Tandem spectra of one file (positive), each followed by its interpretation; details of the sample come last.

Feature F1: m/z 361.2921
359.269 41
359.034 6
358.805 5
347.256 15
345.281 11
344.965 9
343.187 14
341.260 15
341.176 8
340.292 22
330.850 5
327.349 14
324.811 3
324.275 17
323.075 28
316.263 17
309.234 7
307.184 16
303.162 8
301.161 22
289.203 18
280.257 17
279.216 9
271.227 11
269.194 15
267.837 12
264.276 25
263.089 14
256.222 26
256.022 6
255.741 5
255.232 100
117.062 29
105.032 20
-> Tentative composition C20H41O5+. A better scan would help confirm this. It comes off at 28.9 min.

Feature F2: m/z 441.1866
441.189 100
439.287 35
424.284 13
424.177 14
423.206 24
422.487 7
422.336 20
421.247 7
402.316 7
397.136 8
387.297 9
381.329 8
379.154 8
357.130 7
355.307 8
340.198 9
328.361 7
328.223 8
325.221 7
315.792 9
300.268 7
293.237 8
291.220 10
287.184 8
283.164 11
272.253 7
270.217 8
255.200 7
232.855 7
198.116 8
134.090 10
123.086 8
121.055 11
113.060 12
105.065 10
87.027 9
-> Small ions: 113.060 C6H9O2+, 105.065 C3H9N2O2+. It comes off at 27.1 min.

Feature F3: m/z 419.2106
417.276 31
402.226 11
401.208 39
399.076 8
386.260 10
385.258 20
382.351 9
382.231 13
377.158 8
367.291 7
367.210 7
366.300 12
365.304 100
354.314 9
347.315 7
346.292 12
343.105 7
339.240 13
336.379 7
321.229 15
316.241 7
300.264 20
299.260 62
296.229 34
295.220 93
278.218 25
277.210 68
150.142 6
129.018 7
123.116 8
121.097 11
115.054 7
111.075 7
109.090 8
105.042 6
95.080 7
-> Small ions: 121.097 C4H13N2O2+. It comes off at 26.8 min.

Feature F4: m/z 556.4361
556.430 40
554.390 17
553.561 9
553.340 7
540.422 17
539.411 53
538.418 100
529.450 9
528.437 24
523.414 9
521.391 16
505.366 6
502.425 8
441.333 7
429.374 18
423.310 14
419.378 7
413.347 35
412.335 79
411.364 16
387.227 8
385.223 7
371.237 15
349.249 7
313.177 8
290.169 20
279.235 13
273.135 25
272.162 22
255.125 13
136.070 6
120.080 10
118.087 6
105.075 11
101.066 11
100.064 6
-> Precursor loses NH3 to 539.411. Small ions: 118.087 C5H12NO2+. It comes off at 28.8 min.

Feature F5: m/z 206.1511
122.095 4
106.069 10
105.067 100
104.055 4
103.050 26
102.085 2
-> Candidate ion formulas, none certain: C8H20N3O3+ 0.08. Small ions: 103.050 C3H7N2O2+. It comes off at 29.2 min.

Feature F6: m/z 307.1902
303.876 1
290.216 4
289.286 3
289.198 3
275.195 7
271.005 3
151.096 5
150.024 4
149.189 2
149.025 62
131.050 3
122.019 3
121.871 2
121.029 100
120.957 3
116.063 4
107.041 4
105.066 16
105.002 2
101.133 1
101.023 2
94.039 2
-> Candidate ion formulas, none certain: C18H27O4+ 0.71. If right, neutral C18H26O4, [M+H]+. Assuming C18H27O4+: peaks explained: 151.096 C6H15O4+, 149.025 C8H5O3+, 121.029 C7H5O2+. It comes off at 27.6 min.

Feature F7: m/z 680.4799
678.498 4
666.470 2
665.459 9
664.455 48
663.450 100 C42H64O4P+ (NH3 lost)
609.398 3
608.387 12
607.386 27
552.354 1
551.329 5 C34H48O4P+
497.268 2
496.268 12
495.262 31
441.210 2
440.207 16
439.204 47 C26H32O4P+
385.155 1
384.142 8
383.139 39 C22H24O4P+
363.168 2
328.077 4
327.077 15 C18H16O4P+
307.102 4
299.252 1
-> Likely Tris(2,4-di-tert-butylphenyl)phosphate, CC(C)(C)c1ccc(OP(=O)(Oc2ccc(C(C)(C)C)cc2C(C)(C)C)Oc2ccc(C(C)(C)C)cc2C(C)(C)C)c(C(C)(C)C)c1 or a close isomer (C42H63O4P, [M+NH4]+). Likely class: Organic phosphoric acids and derivatives. It comes off at 27.6 min.
Possible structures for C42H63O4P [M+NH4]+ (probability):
- Tris(2,4-di-tert-butylphenyl)phosphate, CC(C)(C)c1ccc(OP(=O)(Oc2ccc(C(C)(C)C)cc2C(C)(C)C)Oc2ccc(C(C)(C)C)cc2C(C)(C)C)c(C(C)(C)C)c1, p=0.38
- other, p=0.62

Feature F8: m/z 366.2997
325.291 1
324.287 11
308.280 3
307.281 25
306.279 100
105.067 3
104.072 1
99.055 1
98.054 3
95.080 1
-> Candidate ion formulas, none certain: C22H40NO3+ 0.32. Precursor loses C2H4O2 to 306.279. It comes off at 28.5 min.

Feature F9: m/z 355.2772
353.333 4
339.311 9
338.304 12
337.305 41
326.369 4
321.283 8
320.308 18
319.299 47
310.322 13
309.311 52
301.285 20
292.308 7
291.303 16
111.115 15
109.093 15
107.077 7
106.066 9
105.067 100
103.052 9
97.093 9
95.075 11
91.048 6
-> Precursor loses HCl to 319.299. Small ions: 106.066 C7H8N+. It comes off at 29.2 min.

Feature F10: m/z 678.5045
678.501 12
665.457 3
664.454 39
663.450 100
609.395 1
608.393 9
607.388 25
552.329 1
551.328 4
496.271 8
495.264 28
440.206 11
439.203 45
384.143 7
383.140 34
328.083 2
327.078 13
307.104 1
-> Composition C36H73NO8P+; not identified further. Much of the strong signal is not assigned to this ion. It comes off at 28.4 min.

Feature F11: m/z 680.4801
666.463 2
665.456 12
664.455 53
663.452 100 C42H64O4P+ (NH3 lost)
609.395 2
608.394 12
607.390 24 C38H56O4P+ (C4H11N lost)
552.318 1
551.326 5 C34H48O4P+
497.276 1
496.266 10
495.263 29
441.210 2
440.203 15
439.202 46 C26H32O4P+
385.146 1
384.142 9
383.139 33 C22H24O4P+
363.172 1
328.082 3
327.076 14
307.108 2
-> Likely Tris(2,4-di-tert-butylphenyl)phosphate, CC(C)(C)c1ccc(OP(=O)(Oc2ccc(C(C)(C)C)cc2C(C)(C)C)Oc2ccc(C(C)(C)C)cc2C(C)(C)C)c(C(C)(C)C)c1 or a close isomer (C42H63O4P, [M+NH4]+). It comes off at 28.0 min.
Possible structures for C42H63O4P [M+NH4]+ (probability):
- Tris(2,4-di-tert-butylphenyl)phosphate, CC(C)(C)c1ccc(OP(=O)(Oc2ccc(C(C)(C)C)cc2C(C)(C)C)Oc2ccc(C(C)(C)C)cc2C(C)(C)C)c(C(C)(C)C)c1, p=0.38
- other, p=0.62

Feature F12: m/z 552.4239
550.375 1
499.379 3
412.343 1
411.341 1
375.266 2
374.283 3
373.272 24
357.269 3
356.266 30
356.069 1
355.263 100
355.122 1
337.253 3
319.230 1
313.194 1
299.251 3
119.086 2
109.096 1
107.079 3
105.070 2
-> Tentative composition C32H58NO6+. A better scan would help confirm this. Much of the strong signal is not assigned to this ion. It comes off at 28.0 min.

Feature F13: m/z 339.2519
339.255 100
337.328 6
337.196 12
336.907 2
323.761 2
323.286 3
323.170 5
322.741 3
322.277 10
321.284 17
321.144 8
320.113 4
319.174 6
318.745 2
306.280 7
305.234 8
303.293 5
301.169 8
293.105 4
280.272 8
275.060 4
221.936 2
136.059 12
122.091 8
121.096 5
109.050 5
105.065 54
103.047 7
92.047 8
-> Small ions: 121.096 C4H13N2O2+, 105.065 C3H9N2O2+. It comes off at 27.7 min.

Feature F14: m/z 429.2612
429.263 52 C24H38NaO5+ precursor
427.491 1
427.317 3
427.199 2
415.246 2
393.327 2
368.203 1
355.270 2
348.191 1
339.258 1
330.192 1
329.185 1
324.346 1
321.217 3
320.230 8
320.008 1
319.223 100 C18H32NaO3+
318.921 1
313.225 1
311.265 2
307.152 6 C15H24NaO5+
297.166 2
293.280 1
291.262 2
285.231 2
279.293 1
277.205 1
272.160 1
271.152 5 C12H24NaO5+
259.052 1
123.070 1
107.028 1
106.066 1
105.074 1
95.069 1
91.044 4
-> Tentative composition C24H38NaO5+. Another ion of the same compound would help confirm this. It comes off at 27.2 min.

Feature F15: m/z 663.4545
663.449 100 C42H64O4P+ precursor
661.457 5
630.539 2
610.402 3
609.397 10
608.394 40
607.391 92 C38H56O4P+ (C4H8 lost)
557.423 1
553.309 2
552.321 11
551.330 30 C34H48O4P+
549.513 1
523.505 1
496.262 9
495.262 22
493.267 2
461.276 1
441.222 2
440.197 14
439.204 47 C26H32O4P+
435.235 2
385.151 3
384.142 16
383.139 67 C22H24O4P+
382.677 2
373.274 3
356.246 1
355.239 4 C20H36O3P+
333.199 2
331.207 2
328.094 6
327.078 56 C18H16O4P+
307.108 3
299.271 3
283.259 2
117.085 3
-> Likely Tris(2,4-di-tert-butylphenyl)phosphate, CC(C)(C)c1ccc(OP(=O)(Oc2ccc(C(C)(C)C)cc2C(C)(C)C)Oc2ccc(C(C)(C)C)cc2C(C)(C)C)c(C(C)(C)C)c1 (C42H63O4P, [M+H]+). Likely class: Organic phosphoric acids and derivatives. It comes off at 28.0 min.
Possible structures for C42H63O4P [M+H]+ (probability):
- Tris(2,4-di-tert-butylphenyl)phosphate, CC(C)(C)c1ccc(OP(=O)(Oc2ccc(C(C)(C)C)cc2C(C)(C)C)Oc2ccc(C(C)(C)C)cc2C(C)(C)C)c(C(C)(C)C)c1, p=0.74
- other, p=0.26

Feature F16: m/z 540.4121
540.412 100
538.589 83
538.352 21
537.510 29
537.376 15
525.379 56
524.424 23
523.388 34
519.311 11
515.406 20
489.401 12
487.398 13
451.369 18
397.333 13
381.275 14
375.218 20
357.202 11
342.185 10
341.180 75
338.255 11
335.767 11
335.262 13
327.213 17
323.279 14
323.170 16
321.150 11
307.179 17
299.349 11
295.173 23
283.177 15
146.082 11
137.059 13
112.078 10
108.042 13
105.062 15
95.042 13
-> Precursor loses NH3 to 523.388. Small ions: 146.082 C6H12NO3+. It comes off at 28.1 min.

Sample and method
Source: Niallia circulans
Acquired on: micrOTOF-Q II
Preparation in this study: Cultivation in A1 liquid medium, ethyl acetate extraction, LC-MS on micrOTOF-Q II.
Run details: extract: ethyl acetate; material: culture extract; medium: A1 liquid medium
Study: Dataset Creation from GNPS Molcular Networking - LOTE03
